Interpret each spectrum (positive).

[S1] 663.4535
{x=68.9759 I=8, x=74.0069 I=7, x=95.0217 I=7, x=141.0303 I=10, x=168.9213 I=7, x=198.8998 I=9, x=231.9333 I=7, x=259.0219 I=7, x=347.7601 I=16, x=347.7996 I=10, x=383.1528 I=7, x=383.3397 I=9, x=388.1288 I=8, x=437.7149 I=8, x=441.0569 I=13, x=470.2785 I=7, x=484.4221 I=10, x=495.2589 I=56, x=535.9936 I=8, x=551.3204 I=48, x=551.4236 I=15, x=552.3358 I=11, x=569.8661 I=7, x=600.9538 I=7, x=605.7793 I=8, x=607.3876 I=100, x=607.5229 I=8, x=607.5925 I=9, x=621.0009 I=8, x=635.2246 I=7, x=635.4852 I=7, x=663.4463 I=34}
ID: [M+H]+ of C42H63O4P; a weak lead is Tris(2,4-di-tert-butylphenyl)phosphate, CC(C)(C)c1ccc(OP(=O)(Oc2ccc(C(C)(C)C)cc2C(C)(C)C)Oc2ccc(C(C)(C)C)cc2C(C)(C)C)c(C(C)(C)C)c1 or something close to it. Retention time: 507 s.

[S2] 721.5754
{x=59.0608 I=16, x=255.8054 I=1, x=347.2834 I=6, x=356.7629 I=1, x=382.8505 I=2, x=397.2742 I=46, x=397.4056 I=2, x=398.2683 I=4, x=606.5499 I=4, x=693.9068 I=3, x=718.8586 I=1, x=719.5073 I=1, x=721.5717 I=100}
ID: Tentative composition C42H82NaO5S+. This ion alone may not settle the call. Retention time: 510 s.

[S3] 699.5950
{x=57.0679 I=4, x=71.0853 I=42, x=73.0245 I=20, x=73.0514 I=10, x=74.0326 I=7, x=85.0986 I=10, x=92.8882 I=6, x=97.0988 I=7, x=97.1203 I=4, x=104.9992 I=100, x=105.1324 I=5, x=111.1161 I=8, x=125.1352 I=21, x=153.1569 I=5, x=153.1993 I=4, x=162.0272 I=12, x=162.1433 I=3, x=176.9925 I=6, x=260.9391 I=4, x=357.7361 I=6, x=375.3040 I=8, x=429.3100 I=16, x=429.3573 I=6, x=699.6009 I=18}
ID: Tentative composition C42H83O5S+. A better scan would help confirm this. Retention time: 510 s.
Annotated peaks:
- 71.0853 = C5H11+
- 104.9992 = C3H5O2S+
- 111.1161 = C8H15+
- 429.3573 = C25H49O5+
Chance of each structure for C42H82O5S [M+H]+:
- octadecyl 3-(3-octadecoxy-3-oxopropyl)sulfinylpropanoate, CCCCCCCCCCCCCCCCCCOC(=O)CCS(=O)CCC(=O)OCCCCCCCCCCCCCCCCCC (17%)
- something else (83%)

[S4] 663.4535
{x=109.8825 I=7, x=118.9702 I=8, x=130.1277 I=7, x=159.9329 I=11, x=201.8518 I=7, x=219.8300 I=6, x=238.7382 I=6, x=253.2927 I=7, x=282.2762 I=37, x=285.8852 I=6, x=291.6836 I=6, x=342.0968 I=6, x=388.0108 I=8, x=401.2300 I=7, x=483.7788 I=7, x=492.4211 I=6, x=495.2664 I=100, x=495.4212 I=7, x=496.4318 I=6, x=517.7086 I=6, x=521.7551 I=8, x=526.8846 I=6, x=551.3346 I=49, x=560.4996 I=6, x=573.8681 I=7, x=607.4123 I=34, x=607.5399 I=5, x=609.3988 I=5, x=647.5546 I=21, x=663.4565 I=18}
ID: The ion is C42H64O4P+. A better scan would help confirm this. Retention time: 515 s.

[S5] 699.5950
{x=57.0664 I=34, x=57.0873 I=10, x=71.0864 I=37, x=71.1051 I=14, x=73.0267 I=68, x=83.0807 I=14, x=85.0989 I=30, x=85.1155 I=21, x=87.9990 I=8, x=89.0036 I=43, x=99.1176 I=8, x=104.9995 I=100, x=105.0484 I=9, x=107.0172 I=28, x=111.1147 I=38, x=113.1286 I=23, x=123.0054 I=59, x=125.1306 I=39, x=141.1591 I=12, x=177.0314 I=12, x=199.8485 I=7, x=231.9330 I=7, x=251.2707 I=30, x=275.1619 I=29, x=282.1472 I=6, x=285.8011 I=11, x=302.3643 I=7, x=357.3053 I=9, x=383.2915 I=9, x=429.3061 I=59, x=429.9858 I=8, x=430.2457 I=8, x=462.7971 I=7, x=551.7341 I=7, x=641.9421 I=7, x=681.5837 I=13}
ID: Tentative composition C42H83O5S+. A better scan would help confirm this. Much of the strong signal is not assigned to this ion. Retention time: 518 s.

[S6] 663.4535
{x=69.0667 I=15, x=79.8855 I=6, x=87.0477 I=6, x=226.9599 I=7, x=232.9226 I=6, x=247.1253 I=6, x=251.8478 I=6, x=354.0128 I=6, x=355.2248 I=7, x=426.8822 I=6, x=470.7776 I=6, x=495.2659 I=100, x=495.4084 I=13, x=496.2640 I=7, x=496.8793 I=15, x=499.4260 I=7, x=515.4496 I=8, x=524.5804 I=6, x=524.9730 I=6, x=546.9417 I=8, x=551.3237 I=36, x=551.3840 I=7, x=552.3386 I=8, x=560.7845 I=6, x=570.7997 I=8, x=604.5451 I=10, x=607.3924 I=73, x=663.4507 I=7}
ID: [M+H]+ of C42H63O4P; a weak lead is Tris(2,4-di-tert-butylphenyl)phosphate, CC(C)(C)c1ccc(OP(=O)(Oc2ccc(C(C)(C)C)cc2C(C)(C)C)Oc2ccc(C(C)(C)C)cc2C(C)(C)C)c(C(C)(C)C)c1 or something close to it. Class: Organic phosphoric acids and derivatives. Retention time: 530 s.
Annotated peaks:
- 495.2659 = C30H40O4P+
- 551.3237 = C34H48O4P+
- 663.4507 = C42H64O4P+ precursor
Chance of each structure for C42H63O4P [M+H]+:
- Tris(2,4-di-tert-butylphenyl)phosphate, CC(C)(C)c1ccc(OP(=O)(Oc2ccc(C(C)(C)C)cc2C(C)(C)C)Oc2ccc(C(C)(C)C)cc2C(C)(C)C)c(C(C)(C)C)c1 (34%)
- tris(2,3-ditert-butylphenyl) phosphate, CC(C)(C)c1cccc(OP(=O)(Oc2cccc(C(C)(C)C)c2C(C)(C)C)Oc2cccc(C(C)(C)C)c2C(C)(C)C)c1C(C)(C)C (4%)
- something else (62%)

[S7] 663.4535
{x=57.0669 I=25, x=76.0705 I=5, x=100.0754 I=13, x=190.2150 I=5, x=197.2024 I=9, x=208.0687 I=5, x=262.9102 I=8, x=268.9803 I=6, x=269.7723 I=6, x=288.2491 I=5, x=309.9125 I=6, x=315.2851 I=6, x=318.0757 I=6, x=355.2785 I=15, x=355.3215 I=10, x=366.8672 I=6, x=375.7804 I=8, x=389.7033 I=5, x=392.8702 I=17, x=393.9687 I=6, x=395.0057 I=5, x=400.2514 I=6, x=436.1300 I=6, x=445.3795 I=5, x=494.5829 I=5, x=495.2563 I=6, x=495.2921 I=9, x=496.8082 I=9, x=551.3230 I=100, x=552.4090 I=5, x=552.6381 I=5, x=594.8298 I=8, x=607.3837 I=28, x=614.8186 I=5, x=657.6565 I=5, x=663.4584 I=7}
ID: Tentative composition C42H64O4P+. Retention time: 538 s.

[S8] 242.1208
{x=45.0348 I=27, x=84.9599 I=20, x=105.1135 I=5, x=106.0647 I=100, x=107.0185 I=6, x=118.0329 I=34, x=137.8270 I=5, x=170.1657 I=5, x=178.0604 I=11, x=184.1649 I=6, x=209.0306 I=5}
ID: Tentative composition C12H20NO2S+. Retention time: 541 s.
Annotated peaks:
- 106.0647 = C7H8N+

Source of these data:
Preparation in this study: Urine frozen at -80 C; analysed by Q-TOF LC-MS/MS in positive mode; pooled group samples injected at two volumes.
This injection: run type: pooled QC; method: Q-TOF LC-MS/MS positive mode
Data set: Metabolomics Workbench ST000329 - GNPS - Minimal change disease and focal segmental sclerosis in urine
MassIVE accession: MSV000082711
